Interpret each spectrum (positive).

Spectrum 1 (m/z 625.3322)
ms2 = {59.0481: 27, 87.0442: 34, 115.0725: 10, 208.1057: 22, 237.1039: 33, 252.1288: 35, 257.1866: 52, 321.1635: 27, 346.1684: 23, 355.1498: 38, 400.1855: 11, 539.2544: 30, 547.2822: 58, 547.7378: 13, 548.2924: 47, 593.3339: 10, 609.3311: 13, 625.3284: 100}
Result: Low-mass fragments fit 87.0442 C4H7O2+, 59.0481 C3H7O+. RT 328 s.

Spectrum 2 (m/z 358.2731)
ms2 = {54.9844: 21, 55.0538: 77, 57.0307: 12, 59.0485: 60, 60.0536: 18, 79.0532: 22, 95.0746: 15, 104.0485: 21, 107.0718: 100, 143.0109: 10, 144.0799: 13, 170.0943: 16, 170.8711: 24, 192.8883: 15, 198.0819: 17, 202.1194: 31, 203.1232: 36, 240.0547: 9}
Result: Ranked ion formulas (unconfirmed): C23H36NO2+ (score 0.70, explains 42%). The first would be C23H35NO2 as [M+H]+. Under C23H36NO2+: assigned ions: 144.0799 C10H10N+, 104.0485 C7H6N+, 79.0532 C6H7+, 59.0485 C3H7O+, 55.0538 C4H7+. RT 265 s.

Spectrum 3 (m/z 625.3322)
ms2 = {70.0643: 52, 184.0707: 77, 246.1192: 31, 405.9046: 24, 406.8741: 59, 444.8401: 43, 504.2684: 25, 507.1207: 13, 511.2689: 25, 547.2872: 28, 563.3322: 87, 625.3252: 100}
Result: Losses from the precursor: C6H6 to 547.2872. Low-mass fragments fit 70.0643 C4H8N+. RT 301 s.

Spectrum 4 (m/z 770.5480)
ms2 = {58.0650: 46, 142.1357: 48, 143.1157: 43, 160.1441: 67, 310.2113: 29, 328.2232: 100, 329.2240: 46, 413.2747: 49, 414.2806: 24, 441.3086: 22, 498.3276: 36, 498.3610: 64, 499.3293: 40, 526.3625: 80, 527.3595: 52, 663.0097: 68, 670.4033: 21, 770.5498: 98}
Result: Low-mass fragments fit 160.1441 C7H18N3O+, 58.0650 C3H8N+. RT 65 s.

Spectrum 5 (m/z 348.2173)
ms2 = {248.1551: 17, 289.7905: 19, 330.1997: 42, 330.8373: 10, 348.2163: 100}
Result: Best ion formula, uncertain: C20H30NO4+. RT 162 s.

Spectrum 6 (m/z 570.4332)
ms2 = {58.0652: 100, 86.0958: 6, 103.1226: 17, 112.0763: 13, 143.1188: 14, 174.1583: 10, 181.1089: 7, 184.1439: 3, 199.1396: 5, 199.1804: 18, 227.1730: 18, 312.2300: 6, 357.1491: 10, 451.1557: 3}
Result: Best ion formula, uncertain: C28H56N7O5+. RT 63 s.
Annotated peaks: 199.1804 C11H23N2O+; 181.1089 C8H13N4O+; 112.0763 C6H10NO+; 103.1226 C5H15N2+; 86.0958 C5H12N+; 58.0652 C3H8N+

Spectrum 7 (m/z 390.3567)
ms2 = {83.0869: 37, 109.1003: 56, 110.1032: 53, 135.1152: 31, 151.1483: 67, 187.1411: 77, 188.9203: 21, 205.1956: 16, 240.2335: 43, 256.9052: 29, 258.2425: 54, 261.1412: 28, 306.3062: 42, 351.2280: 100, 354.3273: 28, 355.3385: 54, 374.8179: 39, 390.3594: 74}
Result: Best ion formula, uncertain: C22H48NO4+. A better scan would help confirm this. Some main peaks are unassigned, so the spectrum may be mixed. RT 246 s.

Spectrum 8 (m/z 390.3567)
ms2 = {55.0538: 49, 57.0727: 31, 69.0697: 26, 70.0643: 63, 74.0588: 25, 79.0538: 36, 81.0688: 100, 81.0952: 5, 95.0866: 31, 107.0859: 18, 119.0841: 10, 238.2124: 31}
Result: Ranked ion formulas (unconfirmed): C22H48NO4+ (score 0.54, explains 60%). Under C22H48NO4+: main product ions: 107.0859 C8H11+, 81.0688 C6H9+, 79.0538 C6H7+, 69.0697 C5H9+, 55.0538 C4H7+. RT 312 s.

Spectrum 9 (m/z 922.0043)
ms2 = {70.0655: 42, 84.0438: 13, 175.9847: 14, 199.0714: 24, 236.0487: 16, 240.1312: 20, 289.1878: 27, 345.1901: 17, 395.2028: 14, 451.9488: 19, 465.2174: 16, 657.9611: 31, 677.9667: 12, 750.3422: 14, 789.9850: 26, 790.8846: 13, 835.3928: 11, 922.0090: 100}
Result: Low-mass fragments fit 84.0438 C4H6NO+, 70.0655 C4H8N+. RT 222 s.

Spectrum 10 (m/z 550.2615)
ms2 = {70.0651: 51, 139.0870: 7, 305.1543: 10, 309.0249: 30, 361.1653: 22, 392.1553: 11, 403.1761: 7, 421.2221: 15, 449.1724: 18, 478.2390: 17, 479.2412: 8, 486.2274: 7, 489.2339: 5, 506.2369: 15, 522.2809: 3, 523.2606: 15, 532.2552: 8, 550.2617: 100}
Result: Low-mass fragments fit 139.0870 C7H11N2O+, 70.0651 C4H8N+. RT 173 s.

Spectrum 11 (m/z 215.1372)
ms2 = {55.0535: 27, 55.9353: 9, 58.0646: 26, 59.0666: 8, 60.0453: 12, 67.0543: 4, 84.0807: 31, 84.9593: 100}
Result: Low-mass fragments fit 84.0807 C5H10N+, 60.0453 C2H6NO+, 58.0646 C3H8N+, 55.0535 C4H7+. RT 64 s.

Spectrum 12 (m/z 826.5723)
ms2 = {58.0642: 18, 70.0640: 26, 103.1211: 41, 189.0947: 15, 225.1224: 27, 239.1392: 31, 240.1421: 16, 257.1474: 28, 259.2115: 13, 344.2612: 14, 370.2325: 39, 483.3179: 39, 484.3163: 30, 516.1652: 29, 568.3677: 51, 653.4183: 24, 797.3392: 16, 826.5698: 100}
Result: Low-mass fragments fit 70.0640 C4H8N+, 58.0642 C3H8N+. RT 275 s.

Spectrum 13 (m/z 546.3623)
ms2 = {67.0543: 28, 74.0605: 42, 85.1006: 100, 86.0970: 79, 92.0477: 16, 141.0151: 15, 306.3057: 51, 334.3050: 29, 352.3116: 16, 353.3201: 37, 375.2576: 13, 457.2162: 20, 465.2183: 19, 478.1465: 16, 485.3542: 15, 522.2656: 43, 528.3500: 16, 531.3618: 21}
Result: Losses from the precursor: H2O to 528.3500. Low-mass fragments fit 86.0970 C5H12N+, 85.1006 C6H13+, 74.0605 C3H8NO+, 67.0543 C5H7+. RT 362 s.

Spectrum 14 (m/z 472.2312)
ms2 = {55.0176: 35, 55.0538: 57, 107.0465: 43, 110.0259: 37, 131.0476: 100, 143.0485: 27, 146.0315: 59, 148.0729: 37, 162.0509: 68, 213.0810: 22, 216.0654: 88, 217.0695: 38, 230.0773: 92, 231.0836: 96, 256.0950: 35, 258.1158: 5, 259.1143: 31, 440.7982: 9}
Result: Low-mass fragments fit 55.0538 C4H7+, 55.0176 C3H3O+. RT 287 s.

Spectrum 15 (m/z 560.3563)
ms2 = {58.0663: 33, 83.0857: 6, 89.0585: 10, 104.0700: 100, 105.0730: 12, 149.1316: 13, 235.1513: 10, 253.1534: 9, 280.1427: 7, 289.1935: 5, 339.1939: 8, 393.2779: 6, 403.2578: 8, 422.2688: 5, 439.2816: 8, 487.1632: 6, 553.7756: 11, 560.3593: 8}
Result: Low-mass fragments fit 149.1316 C11H17+, 104.0700 C4H10NO2+, 83.0857 C6H11+. RT 311 s.

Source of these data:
The study covers: Tolypocladium inflatum, Tolypocladium geodes, Tolypocladium cylindrosporum, Tolypocladium tundrense
Instrument: 6545 Q-TOF LC/MS
Preparation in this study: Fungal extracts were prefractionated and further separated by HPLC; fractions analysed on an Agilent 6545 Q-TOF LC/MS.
Title: Dataset Creation from GNPS Molcular Networking
Repository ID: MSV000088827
